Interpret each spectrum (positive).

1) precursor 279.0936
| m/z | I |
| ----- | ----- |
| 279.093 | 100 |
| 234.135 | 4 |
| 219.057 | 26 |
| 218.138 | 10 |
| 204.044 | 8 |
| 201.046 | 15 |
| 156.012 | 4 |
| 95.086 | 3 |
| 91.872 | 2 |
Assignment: Ion formula probably C18H16OP+. Observed at 8.7 min.

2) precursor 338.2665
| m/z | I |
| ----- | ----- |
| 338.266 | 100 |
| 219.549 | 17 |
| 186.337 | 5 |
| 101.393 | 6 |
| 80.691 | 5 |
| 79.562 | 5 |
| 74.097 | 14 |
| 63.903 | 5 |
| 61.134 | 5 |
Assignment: Ion formula probably C18H37NNaO3+. This ion alone may not settle the call. Observed at 8.8 min.

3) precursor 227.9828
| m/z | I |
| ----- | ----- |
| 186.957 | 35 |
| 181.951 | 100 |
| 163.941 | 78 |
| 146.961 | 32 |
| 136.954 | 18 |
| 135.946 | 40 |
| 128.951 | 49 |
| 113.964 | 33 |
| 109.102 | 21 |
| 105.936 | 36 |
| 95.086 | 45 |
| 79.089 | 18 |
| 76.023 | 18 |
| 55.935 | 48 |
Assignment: Reads as inorganic or metal-containing ion. Observed at 8.9 min.

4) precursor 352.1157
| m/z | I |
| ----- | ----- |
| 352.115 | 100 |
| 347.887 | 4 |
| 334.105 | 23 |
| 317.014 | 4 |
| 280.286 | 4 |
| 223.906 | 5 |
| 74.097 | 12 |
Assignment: Candidate ion formulas, none certain: C18H19NNaO5+ (score 0.54, explains 50%); C18H17F3NO3+ (score 0.10, explains 50%). If right, neutral C18H19NO5, [M+Na]+. Precursor loses H2O to 334.105. Observed at 8.9 min.

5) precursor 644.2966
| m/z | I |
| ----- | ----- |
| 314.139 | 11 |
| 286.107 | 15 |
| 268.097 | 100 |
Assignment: Tentatively Coumarin 314, CCOC(=O)c1cc2cc3c4c(c2oc1=O)CCCN4CCC3 (C18H19NO4, [2M+NH4]+). This ion alone may not settle the call. Observed at 9.0 min.

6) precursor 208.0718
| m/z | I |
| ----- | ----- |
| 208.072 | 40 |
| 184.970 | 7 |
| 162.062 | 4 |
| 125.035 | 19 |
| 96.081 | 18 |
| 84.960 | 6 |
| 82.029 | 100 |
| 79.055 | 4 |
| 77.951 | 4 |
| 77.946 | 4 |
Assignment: Main product ions: 125.035 C5H5N2O2+, 96.081 C6H10N+, 82.029 C4H4NO+. Ion C9H10N3O3+, likely [M+H]+ of C9H9N3O3; structure open. Observed at 9.2 min.

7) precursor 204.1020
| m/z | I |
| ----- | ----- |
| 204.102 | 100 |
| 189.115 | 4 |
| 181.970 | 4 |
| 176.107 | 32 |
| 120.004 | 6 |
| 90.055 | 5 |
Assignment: Fragment formulas: 176.107 C11H14NO+, 90.055 C3H8NO2+. Ion C12H14NO2+, likely [M+H]+ of C12H13NO2; structure open. Observed at 9.2 min.

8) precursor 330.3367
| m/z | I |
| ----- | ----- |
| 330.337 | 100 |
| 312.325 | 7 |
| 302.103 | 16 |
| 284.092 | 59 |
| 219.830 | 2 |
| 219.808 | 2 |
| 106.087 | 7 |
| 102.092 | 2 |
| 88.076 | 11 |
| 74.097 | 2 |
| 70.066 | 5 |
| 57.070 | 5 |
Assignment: Ion C20H44NO2+, likely [M+NH4]+ of C20H40O2; structure open. Observed at 9.2 min.

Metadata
Instrument: Q Exactive HF
Preparation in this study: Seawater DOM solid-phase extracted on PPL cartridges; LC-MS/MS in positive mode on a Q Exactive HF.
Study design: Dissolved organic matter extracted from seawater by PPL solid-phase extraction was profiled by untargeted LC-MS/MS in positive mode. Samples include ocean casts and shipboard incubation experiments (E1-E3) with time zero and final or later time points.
Method: LC-MS/MS positive mode, Q Exactive HF
Run type: pooled QC
Study: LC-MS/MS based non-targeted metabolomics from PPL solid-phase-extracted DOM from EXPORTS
